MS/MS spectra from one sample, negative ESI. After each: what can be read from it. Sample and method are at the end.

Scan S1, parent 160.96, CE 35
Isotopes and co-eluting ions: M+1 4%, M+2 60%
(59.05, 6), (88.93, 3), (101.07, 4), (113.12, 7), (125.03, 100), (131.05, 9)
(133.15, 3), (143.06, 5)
Ion formula probably C6H3Cl2O-. May be an in-source fragment. Observed at 31.7 min.

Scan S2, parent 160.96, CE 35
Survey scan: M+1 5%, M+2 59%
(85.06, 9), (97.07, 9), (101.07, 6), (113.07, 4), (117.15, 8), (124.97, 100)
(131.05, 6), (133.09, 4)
Ion formula probably C6H3Cl2O-. May be an in-source fragment. Observed at 31.7 min.

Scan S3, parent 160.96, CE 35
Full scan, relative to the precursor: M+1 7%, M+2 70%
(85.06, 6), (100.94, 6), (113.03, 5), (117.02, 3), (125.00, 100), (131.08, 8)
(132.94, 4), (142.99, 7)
Ion formula probably C6H3Cl2O-. May be an in-source fragment. Observed at 31.9 min.

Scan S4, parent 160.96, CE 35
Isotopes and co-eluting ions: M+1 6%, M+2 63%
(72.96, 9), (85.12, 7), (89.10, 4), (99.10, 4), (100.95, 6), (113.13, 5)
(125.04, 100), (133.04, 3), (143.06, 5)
Ion formula probably C6H3Cl2O-. May be an in-source fragment. Observed at 32.2 min.

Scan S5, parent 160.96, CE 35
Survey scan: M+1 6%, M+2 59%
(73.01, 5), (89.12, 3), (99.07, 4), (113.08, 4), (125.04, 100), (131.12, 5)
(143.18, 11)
Ion formula probably C6H3Cl2O-. May be an in-source fragment. Observed at 32.5 min.

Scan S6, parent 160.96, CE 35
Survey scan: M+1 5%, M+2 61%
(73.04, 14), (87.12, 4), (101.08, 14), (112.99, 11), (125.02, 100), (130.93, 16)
Ion formula probably C6H3Cl2O-. May be an in-source fragment. Observed at 31.6 min.

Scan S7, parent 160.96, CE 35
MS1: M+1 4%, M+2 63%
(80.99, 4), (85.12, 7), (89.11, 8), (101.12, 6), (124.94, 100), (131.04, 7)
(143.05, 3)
Ion formula probably C6H3Cl2O-. May be an in-source fragment. Observed at 32.1 min.

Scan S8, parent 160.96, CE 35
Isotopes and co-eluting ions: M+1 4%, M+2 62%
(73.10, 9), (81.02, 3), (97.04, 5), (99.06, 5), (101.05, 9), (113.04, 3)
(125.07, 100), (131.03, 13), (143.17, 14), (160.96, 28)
Ion formula probably C6H3Cl2O-. May be an in-source fragment. Observed at 32.1 min.

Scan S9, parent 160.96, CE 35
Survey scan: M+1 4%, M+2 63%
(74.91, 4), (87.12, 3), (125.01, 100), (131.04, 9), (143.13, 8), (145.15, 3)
Ion formula C6H3Cl2O-; adduct and structure open. May be an in-source fragment. Observed at 31.7 min.

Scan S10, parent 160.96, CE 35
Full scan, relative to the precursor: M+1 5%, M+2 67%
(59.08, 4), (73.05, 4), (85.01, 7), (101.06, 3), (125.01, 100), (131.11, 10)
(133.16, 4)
Ion formula probably C6H3Cl2O-. May be an in-source fragment. Observed at 31.6 min.

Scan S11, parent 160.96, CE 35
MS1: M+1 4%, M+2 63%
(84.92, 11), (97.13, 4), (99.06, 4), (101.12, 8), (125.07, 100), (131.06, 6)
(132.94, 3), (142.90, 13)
Ion formula probably C6H3Cl2O-. May be an in-source fragment. Observed at 32.4 min.

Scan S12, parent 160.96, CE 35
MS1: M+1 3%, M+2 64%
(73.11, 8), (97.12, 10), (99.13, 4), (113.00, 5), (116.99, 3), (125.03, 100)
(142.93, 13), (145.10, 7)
Ion formula probably C6H3Cl2O-. May be an in-source fragment. Observed at 32.3 min.

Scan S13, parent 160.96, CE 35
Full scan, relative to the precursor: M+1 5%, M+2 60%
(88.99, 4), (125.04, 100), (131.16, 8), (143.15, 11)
Ion formula probably C6H3Cl2O-. May be an in-source fragment. Observed at 32.3 min.

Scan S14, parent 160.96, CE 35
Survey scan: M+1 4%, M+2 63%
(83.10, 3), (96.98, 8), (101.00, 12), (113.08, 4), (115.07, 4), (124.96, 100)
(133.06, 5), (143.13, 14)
Ion formula probably C6H3Cl2O-. May be an in-source fragment. Observed at 31.9 min.

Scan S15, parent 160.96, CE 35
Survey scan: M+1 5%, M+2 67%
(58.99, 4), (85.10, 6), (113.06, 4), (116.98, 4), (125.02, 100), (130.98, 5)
Ion formula C6H3Cl2O-; adduct and structure open. May be an in-source fragment. Observed at 32.2 min.

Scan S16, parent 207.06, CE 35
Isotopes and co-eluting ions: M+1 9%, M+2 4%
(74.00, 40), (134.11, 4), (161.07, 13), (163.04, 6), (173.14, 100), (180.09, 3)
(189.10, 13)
Ion formula probably C10H11N2OS-. May be an in-source fragment. Observed at 32.2 min.

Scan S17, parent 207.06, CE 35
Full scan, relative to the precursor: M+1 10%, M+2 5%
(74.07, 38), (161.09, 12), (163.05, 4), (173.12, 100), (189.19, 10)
Ion formula probably C10H11N2OS-. May be an in-source fragment. Observed at 31.9 min.

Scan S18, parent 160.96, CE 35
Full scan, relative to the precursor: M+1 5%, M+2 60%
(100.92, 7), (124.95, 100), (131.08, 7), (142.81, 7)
Ion formula probably C6H3Cl2O-. May be an in-source fragment. Observed at 31.8 min.

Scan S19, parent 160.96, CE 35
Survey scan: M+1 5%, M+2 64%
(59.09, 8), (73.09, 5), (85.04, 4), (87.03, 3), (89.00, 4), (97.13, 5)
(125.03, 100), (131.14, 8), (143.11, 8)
Ion formula probably C6H3Cl2O-. May be an in-source fragment. Observed at 32.0 min.

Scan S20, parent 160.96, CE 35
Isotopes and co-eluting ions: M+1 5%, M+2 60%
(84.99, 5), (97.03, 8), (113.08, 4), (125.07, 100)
Ion formula probably C6H3Cl2O-. May be an in-source fragment. Observed at 32.3 min.

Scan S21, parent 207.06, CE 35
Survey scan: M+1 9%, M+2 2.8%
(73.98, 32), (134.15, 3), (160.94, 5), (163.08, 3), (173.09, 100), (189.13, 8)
Ion formula probably C10H11N2OS-. May be an in-source fragment. Observed at 32.3 min.

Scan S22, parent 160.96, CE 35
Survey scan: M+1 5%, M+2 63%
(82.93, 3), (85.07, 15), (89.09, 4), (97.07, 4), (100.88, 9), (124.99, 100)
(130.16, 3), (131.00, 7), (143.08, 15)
Ion formula C6H3Cl2O-; adduct and structure open. May be an in-source fragment. Observed at 31.8 min.

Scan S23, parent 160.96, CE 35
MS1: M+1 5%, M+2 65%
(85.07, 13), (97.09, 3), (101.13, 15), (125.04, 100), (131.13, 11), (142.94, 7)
Ion formula probably C6H3Cl2O-. May be an in-source fragment. Observed at 32.0 min.

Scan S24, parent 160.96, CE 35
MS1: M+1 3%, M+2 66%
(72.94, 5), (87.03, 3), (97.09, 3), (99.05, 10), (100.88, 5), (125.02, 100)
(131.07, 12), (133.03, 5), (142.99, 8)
Ion formula probably C6H3Cl2O-. May be an in-source fragment. Observed at 31.9 min.

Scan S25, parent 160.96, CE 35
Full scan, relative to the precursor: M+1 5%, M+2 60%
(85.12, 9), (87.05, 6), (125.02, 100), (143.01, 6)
Ion formula probably C6H3Cl2O-. May be an in-source fragment. Observed at 32.2 min.

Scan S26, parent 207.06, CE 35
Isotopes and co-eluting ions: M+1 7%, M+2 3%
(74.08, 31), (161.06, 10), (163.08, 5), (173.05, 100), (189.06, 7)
Ion formula probably C10H11N2OS-. May be an in-source fragment. Observed at 32.0 min.

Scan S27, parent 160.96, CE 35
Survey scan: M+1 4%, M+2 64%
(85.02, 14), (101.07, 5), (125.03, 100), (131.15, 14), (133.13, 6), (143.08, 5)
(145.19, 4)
Ion formula probably C6H3Cl2O-. May be an in-source fragment. Observed at 32.1 min.

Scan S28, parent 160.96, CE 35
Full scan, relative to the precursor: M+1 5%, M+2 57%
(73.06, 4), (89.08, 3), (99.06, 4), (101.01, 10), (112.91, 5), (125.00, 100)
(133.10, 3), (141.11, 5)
Ion formula C6H3Cl2O-; adduct and structure open. May be an in-source fragment. Observed at 32.2 min.

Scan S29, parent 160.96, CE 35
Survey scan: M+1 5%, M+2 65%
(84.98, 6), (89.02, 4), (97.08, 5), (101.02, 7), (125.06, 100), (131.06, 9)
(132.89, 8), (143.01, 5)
Ion formula probably C6H3Cl2O-. May be an in-source fragment. Observed at 32.4 min.

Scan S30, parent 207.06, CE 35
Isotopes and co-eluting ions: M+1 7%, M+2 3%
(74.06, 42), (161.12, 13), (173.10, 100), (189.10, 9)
Ion formula probably C10H11N2OS-. May be an in-source fragment. Observed at 32.1 min.

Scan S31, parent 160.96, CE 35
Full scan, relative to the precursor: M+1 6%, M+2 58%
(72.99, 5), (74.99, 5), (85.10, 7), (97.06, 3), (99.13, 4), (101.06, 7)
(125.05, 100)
Ion formula probably C6H3Cl2O-. May be an in-source fragment. Observed at 31.8 min.

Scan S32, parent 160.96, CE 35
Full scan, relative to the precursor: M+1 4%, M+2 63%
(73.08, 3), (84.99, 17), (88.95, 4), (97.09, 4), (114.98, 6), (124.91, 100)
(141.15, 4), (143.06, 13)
Ion formula probably C6H3Cl2O-. May be an in-source fragment. Observed at 32.0 min.

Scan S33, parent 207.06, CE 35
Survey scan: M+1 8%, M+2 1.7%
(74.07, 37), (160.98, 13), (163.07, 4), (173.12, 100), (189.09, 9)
Ion formula probably C10H11N2OS-. May be an in-source fragment. Observed at 32.0 min.

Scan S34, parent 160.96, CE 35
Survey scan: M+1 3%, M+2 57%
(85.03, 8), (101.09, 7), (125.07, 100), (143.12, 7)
Ion formula probably C6H3Cl2O-. May be an in-source fragment. Observed at 32.0 min.

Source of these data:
Listed for the study as a whole: Jatropha curcas, blank sample
MS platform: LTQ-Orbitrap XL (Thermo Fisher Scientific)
Run details: tissue: fruit; dev stage: stage 1 (female flower-buds); isolate: KDRI2022_SE15_JC0001; organism: Jatropha curcas
Project: Comparison of fruit metabolites among developmental stages of Jatropha curcas
Repository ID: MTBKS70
